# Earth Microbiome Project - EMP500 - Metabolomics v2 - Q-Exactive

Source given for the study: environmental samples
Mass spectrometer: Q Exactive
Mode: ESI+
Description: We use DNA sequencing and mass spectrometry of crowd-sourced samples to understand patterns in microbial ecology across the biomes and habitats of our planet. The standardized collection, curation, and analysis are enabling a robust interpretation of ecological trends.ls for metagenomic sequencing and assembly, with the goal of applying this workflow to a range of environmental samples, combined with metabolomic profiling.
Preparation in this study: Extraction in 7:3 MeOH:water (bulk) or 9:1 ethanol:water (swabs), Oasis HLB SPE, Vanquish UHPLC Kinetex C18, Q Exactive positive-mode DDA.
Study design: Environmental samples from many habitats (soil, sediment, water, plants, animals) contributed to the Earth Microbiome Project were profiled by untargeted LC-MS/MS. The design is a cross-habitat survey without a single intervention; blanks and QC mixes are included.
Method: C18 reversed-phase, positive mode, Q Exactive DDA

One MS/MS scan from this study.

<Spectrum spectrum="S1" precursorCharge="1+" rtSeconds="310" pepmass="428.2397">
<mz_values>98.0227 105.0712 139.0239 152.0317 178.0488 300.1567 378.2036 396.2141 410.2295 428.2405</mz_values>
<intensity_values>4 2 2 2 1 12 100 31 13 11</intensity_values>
<ion>"" "" "" "" "" "C16H23NNaO3+" "" "C22H31NNaO4+ (CH4O lost)" "C23H33NNaO4+ (H2O lost)" "precursor"</ion>
</Spectrum>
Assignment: Ion formula probably C23H35NNaO5+.
